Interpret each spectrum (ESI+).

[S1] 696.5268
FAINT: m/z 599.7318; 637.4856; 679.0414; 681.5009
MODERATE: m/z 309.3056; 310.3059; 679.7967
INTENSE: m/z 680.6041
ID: Likely inorganic or metal-containing ion. Elutes at 24.6 min.

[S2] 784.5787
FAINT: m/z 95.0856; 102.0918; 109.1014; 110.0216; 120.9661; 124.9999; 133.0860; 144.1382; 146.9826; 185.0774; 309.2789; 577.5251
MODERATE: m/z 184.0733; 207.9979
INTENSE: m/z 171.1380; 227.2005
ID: Likely CCCCCCCCCCCC(=O)OCCOCCOCCOCCOCCOCCOCCOCCOCCOCCOC(=O)CCCCCCC or a close isomer (C40H78O13, [M+NH4]+). Elutes at 25.6 min.
Peak formulas, by exact mass: 171.1380 C10H19O2+; 184.0733 C9H12O4+•; 227.2005 C14H27O2+; 309.2789 C20H37O2+
Ranked candidates for C40H78O13 [M+NH4]+: CCCCCCCCCCCC(=O)OCCOCCOCCOCCOCCOCCOCCOCCOCCOCCOC(=O)CCCCCCC: 71%; CCCCCCCCCCCC(=O)OCCOCCOCCOCCOCCOCCOCCOCCOCCOCCOC(=O)C(CC)CCCC: 5%; not listed: 24%

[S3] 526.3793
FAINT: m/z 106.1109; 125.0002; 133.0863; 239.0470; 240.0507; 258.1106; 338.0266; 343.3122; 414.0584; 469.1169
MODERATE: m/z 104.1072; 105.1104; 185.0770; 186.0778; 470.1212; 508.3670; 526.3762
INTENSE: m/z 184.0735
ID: Ion formula C26H55NO7P+; adduct and structure open. The selected precursor is its M+2 isotope peak. Elutes at 24.0 min.

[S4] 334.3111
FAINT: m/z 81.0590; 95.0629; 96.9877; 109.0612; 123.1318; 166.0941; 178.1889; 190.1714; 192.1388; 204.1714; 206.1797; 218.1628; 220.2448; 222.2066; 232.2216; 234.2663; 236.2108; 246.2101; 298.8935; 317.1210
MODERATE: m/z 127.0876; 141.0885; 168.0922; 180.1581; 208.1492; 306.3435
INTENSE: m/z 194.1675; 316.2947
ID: Ion formula probably C22H40NO+. Some main peaks are unassigned, so the spectrum may be mixed. Elutes at 25.2 min.

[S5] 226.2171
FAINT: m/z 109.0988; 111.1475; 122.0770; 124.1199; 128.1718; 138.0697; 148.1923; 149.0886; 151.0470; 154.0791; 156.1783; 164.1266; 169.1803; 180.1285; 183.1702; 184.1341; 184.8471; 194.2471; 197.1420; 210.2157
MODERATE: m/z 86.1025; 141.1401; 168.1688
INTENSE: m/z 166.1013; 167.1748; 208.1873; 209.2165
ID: Ion formula probably C14H28NO+. A better scan would help confirm this. Some main peaks are unassigned, so the spectrum may be mixed. Elutes at 25.7 min.

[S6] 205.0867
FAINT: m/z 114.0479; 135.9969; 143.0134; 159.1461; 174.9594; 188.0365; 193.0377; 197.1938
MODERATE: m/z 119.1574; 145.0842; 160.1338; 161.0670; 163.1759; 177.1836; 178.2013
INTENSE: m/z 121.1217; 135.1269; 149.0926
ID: Ion formula C12H13O3+; adduct and structure open. A better scan would help confirm this. Some main peaks are unassigned, so the spectrum may be mixed. Elutes at 24.1 min.

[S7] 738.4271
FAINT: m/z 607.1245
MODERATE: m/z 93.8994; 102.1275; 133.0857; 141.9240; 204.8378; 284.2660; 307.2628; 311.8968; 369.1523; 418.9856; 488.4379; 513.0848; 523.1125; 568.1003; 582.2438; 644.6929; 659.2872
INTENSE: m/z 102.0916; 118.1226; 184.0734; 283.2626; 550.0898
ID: Fragments with one fitting formula: 118.1226 C6H16NO+, 102.1275 C6H16N+. Elutes at 23.3 min.

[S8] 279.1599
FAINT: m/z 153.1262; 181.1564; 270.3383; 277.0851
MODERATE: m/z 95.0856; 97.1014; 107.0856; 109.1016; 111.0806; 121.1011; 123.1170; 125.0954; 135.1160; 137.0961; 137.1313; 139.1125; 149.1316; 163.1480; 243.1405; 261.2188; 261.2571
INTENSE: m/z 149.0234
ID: C16H23O4+; most likely C16H22O4 as [M+H]+. No structure assigned. Elutes at 23.9 min.
Peak formulas, by exact mass: 95.0856 C7H11+; 97.1014 C7H13+; 107.0856 C8H11+; 109.1016 C8H13+; 111.0806 C7H11O+; 121.1011 C9H13+; 123.1170 C9H15+; 125.0954 C8H13O+; 135.1160 C10H15+; 137.0961 C9H13O+; 139.1125 C9H15O+; 149.0234 C8H5O3+; 149.1316 C11H17+; 163.1480 C12H19+
Ranked candidates for C16H22O4 [M+H]+: Dibutyl phthalate, CCCCOC(=O)c1ccccc1C(=O)OCCCC: 20%; Diisobutyl phthalate, CC(C)COC(=O)c1ccccc1C(=O)OCC(C)C: 11%; MEHP, CCCCC(CC)COC(=O)c1ccccc1C(=O)O: 6%; Octyl hydrogen phthalate, CCCCCCCCOC(=O)c1ccccc1C(=O)O: 4%; not listed: 59%

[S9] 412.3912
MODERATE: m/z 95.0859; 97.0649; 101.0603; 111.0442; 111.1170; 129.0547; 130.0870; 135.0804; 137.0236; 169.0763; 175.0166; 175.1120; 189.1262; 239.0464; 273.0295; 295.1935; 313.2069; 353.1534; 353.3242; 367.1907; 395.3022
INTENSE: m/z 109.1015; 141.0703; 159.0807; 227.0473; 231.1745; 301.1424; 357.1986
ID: Fragments with one fitting formula: 141.0703 C11H9+, 130.0870 C6H12NO2+, 111.1170 C8H15+, 109.1015 C8H13+, 101.0603 C5H9O2+, 95.0859 C7H11+. Elutes at 24.4 min.

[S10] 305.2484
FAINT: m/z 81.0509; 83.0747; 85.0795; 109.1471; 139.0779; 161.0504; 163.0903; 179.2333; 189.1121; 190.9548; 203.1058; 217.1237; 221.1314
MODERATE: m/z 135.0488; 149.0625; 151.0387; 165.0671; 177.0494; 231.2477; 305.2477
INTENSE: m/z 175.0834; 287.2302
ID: Ion formula C20H33O2+; adduct and structure open. A better scan would help confirm this. Some main peaks are unassigned, so the spectrum may be mixed. Elutes at 25.6 min.

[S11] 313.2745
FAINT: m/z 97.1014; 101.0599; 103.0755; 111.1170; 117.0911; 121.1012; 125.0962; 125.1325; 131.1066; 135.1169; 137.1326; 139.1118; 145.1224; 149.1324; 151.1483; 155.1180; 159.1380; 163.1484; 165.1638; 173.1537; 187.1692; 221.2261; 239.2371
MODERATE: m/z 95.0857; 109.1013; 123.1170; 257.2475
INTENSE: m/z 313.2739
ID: Likely the lipid MG 16:0 (C19H38O4, [M+H-H2O]+). Elutes at 24.8 min.
Peak formulas, by exact mass: 95.0857 C7H11+; 97.1014 C7H13+; 103.0755 C5H11O2+; 109.1013 C8H13+; 111.1170 C8H15+; 117.0911 C6H13O2+; 121.1012 C9H13+; 123.1170 C9H15+; 131.1066 C7H15O2+; 135.1169 C10H15+; 137.1326 C10H17+; 145.1224 C8H17O2+; 151.1483 C11H19+; 159.1380 C9H19O2+; 187.1692 C11H23O2+; 221.2261 C16H29+ loss of C3H8O3; 239.2371 C16H31O+ loss of C3H6O2; 257.2475 C16H33O2+ loss of C3H4O; 313.2739 precursor

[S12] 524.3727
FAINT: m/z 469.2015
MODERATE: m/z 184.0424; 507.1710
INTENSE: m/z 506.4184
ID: Ion formula C26H55NO7P+; adduct and structure open. Some main peaks are unassigned, so the spectrum may be mixed. Elutes at 24.9 min.

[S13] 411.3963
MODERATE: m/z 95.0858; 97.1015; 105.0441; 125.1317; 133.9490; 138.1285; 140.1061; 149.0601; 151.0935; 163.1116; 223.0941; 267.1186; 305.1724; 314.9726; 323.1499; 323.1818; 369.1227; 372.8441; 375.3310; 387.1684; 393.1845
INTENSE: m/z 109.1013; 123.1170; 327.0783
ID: Fragments with one fitting formula: 138.1285 C9H16N+, 125.1317 C9H17+, 123.1170 C9H15+, 109.1013 C8H13+, 97.1015 C7H13+, 95.0858 C7H11+. Elutes at 24.1 min.

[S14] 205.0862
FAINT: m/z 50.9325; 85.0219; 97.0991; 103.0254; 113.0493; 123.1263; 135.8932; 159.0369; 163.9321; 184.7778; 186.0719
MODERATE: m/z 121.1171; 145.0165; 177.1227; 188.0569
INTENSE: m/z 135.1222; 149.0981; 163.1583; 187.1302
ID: Ion formula C12H13O3+; adduct and structure open. A better scan would help confirm this. Some main peaks are unassigned, so the spectrum may be mixed. Elutes at 25.3 min.

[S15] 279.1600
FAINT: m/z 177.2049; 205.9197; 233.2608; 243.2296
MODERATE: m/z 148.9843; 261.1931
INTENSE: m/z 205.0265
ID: Ion formula C16H23O4+; adduct and structure open. A better scan would help confirm this. Some main peaks are unassigned, so the spectrum may be mixed. Elutes at 25.0 min.

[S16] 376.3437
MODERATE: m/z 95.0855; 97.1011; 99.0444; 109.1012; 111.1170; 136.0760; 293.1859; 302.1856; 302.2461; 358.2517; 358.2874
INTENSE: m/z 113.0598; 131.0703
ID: Ion formula probably C21H46NO4+. Elutes at 24.0 min.
Peak formulas, by exact mass: 95.0855 C7H11+; 97.1011 C7H13+; 99.0444 C5H7O2+; 109.1012 C8H13+; 111.1170 C8H15+; 113.0598 C6H9O2+; 131.0703 C6H11O3+
Ranked candidates for C21H42O4 [M+NH4]+: 2-methyl-6-[(2R)-pentadecan-2-yl]oxyoxane-3,5-diol, CCCCCCCCCCCCCC(C)OC1OC(C)C(O)CC1O: 30%; not listed: 70%

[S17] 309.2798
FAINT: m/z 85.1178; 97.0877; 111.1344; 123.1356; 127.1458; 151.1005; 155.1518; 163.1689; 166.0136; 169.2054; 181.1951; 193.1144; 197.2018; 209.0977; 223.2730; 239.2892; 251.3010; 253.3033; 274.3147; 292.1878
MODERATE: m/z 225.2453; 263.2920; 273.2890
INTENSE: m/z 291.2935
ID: Ion formula C20H37O2+; adduct and structure open. A better scan would help confirm this. Some main peaks are unassigned, so the spectrum may be mixed. Elutes at 25.9 min.

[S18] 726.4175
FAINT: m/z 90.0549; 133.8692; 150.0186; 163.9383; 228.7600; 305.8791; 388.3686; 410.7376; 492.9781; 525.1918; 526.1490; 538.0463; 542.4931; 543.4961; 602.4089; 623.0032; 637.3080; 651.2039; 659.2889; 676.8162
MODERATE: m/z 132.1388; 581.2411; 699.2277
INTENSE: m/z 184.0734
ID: Fragments with one fitting formula: 132.1388 C7H18NO+, 90.0549 C3H8NO2+. Elutes at 23.5 min.

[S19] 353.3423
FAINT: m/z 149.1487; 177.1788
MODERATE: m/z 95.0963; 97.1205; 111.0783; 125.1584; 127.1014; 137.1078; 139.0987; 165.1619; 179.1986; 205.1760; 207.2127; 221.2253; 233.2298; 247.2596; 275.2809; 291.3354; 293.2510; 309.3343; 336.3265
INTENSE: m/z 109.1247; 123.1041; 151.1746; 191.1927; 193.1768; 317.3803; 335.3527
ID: Ion formula C23H45O2+; adduct and structure open. A better scan would help confirm this. Some main peaks are unassigned, so the spectrum may be mixed. Elutes at 23.7 min.

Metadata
Source: Homo sapiens
Mass spectrometer: LTQ Orbitrap Velos
Method: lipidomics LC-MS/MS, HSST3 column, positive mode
Time: 12 h
Material: primary lung fibroblasts
Treatment: mock infection (control)
Data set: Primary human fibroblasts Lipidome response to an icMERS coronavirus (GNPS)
